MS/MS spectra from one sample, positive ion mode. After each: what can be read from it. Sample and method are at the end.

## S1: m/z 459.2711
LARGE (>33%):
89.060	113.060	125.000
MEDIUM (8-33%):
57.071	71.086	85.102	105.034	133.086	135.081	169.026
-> By mass alone: 113.060 C6H9O2+, 89.060 C4H9O2+, 85.102 C6H13+, 71.086 C5H11+. Observed at 1136 s.

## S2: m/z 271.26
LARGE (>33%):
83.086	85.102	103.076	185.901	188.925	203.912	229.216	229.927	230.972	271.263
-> Unassigned. Observed at 1136 s.

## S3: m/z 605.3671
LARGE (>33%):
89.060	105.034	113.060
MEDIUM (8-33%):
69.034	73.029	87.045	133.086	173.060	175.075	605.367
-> By mass alone: 113.060 C6H9O2+, 89.060 C4H9O2+, 87.045 C4H7O2+, 73.029 C3H5O2+, 69.034 C4H5O+. Observed at 1137 s.

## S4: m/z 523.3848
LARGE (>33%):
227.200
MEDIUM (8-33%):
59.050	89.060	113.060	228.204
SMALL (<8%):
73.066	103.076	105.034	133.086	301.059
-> By mass alone: 113.060 C6H9O2+, 103.076 C5H11O2+, 89.060 C4H9O2+, 73.066 C4H9O+, 59.050 C3H7O+. Observed at 1137 s.

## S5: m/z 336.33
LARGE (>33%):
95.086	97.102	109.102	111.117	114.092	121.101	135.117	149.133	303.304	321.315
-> By mass alone: 135.117 C10H15+, 111.117 C8H15+, 109.102 C8H13+, 97.102 C7H13+, 95.086 C7H11+. Observed at 1138 s.

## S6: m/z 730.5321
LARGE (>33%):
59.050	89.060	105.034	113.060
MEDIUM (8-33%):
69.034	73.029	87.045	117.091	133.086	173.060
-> By mass alone: 133.086 C6H13O3+, 113.060 C6H9O2+, 89.060 C4H9O2+, 69.034 C4H5O+, 59.050 C3H7O+. Observed at 1138 s.

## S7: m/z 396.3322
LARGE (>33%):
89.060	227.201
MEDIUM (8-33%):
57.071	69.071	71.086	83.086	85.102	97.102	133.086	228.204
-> By mass alone: 133.086 C6H13O3+, 89.060 C4H9O2+, 85.102 C6H13+, 83.086 C6H11+, 71.086 C5H11+. Observed at 1138 s.

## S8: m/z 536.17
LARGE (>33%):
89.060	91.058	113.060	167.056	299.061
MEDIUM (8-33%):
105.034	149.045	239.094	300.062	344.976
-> Likely siloxane background ion. Estimated probability 0.95. Observed at 1139 s.

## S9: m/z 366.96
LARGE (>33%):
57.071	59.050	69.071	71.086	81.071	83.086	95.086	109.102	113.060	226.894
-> By mass alone: 113.060 C6H9O2+, 95.086 C7H11+, 83.086 C6H11+, 81.071 C6H9+, 59.050 C3H7O+. Observed at 1139 s.

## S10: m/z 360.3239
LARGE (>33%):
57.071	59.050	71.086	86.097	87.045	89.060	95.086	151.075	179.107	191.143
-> By mass alone: 95.086 C7H11+, 86.097 C5H12N+, 71.086 C5H11+, 59.050 C3H7O+, 57.071 C4H9+. Observed at 1140 s.

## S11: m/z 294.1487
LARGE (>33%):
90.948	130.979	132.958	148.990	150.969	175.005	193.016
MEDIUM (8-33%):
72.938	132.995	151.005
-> Unassigned. Observed at 1141 s.

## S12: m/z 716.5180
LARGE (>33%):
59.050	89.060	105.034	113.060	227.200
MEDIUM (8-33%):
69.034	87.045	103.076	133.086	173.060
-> By mass alone: 113.060 C6H9O2+, 89.060 C4H9O2+, 87.045 C4H7O2+, 69.034 C4H5O+, 59.050 C3H7O+. Observed at 1142 s.

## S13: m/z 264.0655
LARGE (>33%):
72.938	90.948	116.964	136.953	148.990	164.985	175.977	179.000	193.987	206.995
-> Probably not a sample metabolite as such: iron adduct ion, FeC10H19NO2Na+. Estimated probability 0.88. Observed at 1142 s.

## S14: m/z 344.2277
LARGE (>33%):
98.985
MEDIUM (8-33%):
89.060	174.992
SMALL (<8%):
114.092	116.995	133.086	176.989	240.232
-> By mass alone: 133.086 C6H13O3+, 89.060 C4H9O2+. Observed at 1142 s.

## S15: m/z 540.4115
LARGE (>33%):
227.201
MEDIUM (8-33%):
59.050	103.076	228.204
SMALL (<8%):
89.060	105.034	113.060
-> By mass alone: 113.060 C6H9O2+, 103.076 C5H11O2+, 89.060 C4H9O2+, 59.050 C3H7O+. Observed at 1143 s.

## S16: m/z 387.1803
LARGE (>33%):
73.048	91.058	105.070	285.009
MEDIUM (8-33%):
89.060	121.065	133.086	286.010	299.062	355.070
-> By mass alone: 133.086 C6H13O3+, 121.065 C8H9O+, 105.070 C8H9+, 89.060 C4H9O2+. Observed at 1143 s.

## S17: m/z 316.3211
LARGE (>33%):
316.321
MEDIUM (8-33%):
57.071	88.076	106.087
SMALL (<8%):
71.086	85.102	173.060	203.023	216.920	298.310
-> By mass alone: 106.087 C4H12NO2+, 88.076 C4H10NO+, 85.102 C6H13+, 71.086 C5H11+. Observed at 1143 s.

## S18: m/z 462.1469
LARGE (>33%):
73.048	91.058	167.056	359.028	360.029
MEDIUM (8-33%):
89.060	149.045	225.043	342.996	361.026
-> Likely siloxane background ion. Estimated probability 0.95. Observed at 1143 s.

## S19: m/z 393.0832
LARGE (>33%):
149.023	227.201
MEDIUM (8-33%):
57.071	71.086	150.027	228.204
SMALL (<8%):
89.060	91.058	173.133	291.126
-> By mass alone: 173.133 C13H17+, 89.060 C4H9O2+, 71.086 C5H11+. Observed at 1143 s.

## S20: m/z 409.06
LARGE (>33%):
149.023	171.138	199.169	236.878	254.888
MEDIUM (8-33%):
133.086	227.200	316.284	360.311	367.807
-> By mass alone: 133.086 C6H13O3+. Observed at 1143 s.

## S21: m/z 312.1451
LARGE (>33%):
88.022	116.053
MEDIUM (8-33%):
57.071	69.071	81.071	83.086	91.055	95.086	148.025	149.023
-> By mass alone: 95.086 C7H11+, 91.055 C7H7+, 83.086 C6H11+, 81.071 C6H9+, 69.071 C5H9+. Observed at 1143 s.

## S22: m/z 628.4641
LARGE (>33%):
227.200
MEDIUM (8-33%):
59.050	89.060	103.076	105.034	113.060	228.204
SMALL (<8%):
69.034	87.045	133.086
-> By mass alone: 133.086 C6H13O3+, 113.060 C6H9O2+, 103.076 C5H11O2+, 89.060 C4H9O2+, 59.050 C3H7O+. Observed at 1144 s.

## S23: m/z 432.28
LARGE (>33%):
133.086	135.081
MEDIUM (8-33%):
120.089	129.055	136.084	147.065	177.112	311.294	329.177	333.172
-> By mass alone: 133.086 C6H13O3+, 129.055 C6H9O3+. Observed at 1146 s.

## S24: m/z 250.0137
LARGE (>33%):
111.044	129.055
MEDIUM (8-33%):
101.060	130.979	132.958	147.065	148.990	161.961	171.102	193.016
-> Probably not a sample metabolite as such: iron adduct ion, FeC8H10N4O2+. Estimated probability 0.82. Observed at 1146 s.

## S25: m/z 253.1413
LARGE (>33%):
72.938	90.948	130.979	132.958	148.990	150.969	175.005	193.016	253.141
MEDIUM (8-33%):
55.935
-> Unknown. Observed at 1147 s.

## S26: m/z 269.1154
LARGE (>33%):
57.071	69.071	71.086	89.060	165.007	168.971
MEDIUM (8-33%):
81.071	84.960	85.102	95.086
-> By mass alone: 89.060 C4H9O2+, 85.102 C6H13+, 71.086 C5H11+, 69.071 C5H9+, 57.071 C4H9+. Observed at 1147 s.

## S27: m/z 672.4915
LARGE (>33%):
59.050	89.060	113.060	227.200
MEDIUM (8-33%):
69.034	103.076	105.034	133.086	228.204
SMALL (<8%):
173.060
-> By mass alone: 113.060 C6H9O2+, 103.076 C5H11O2+, 89.060 C4H9O2+, 69.034 C4H5O+, 59.050 C3H7O+. Observed at 1147 s.

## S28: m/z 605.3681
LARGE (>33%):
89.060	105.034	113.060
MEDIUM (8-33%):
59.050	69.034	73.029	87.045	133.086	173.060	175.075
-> By mass alone: 133.086 C6H13O3+, 113.060 C6H9O2+, 89.060 C4H9O2+, 87.045 C4H7O2+, 73.029 C3H5O2+. Observed at 1148 s.

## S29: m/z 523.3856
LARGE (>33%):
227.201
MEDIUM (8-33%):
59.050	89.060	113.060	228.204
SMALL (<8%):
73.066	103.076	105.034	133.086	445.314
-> By mass alone: 113.060 C6H9O2+, 103.076 C5H11O2+, 89.060 C4H9O2+, 59.050 C3H7O+. Observed at 1148 s.

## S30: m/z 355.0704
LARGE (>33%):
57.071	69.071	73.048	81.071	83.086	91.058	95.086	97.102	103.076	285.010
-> By mass alone: 97.102 C7H13+, 95.086 C7H11+, 83.086 C6H11+, 81.071 C6H9+, 69.071 C5H9+. Observed at 1148 s.

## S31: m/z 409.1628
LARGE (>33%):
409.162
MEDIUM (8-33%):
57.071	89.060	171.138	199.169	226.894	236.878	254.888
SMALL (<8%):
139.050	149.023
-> By mass alone: 139.050 C6H7N2O2+, 89.060 C4H9O2+, 57.071 C4H9+. Observed at 1148 s.

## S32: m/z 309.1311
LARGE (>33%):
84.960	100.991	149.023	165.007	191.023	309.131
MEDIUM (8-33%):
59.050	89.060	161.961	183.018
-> By mass alone: 89.060 C4H9O2+, 59.050 C3H7O+. Observed at 1149 s.

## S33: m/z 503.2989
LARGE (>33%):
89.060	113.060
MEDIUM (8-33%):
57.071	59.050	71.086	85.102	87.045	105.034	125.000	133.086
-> By mass alone: 133.086 C6H13O3+, 113.060 C6H9O2+, 89.060 C4H9O2+, 87.045 C4H7O2+, 71.086 C5H11+. Observed at 1149 s.

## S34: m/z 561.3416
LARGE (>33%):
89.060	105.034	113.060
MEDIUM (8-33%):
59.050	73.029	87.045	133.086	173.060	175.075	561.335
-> By mass alone: 133.086 C6H13O3+, 113.060 C6H9O2+, 89.060 C4H9O2+, 87.045 C4H7O2+, 59.050 C3H7O+. Observed at 1149 s.

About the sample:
Organism: Theonella swinhoei
Acquired on: Q Exactive
Preparation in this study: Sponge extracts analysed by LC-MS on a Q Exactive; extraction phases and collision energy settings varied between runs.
Dataset: Theonella swinhoei (white chemotype)
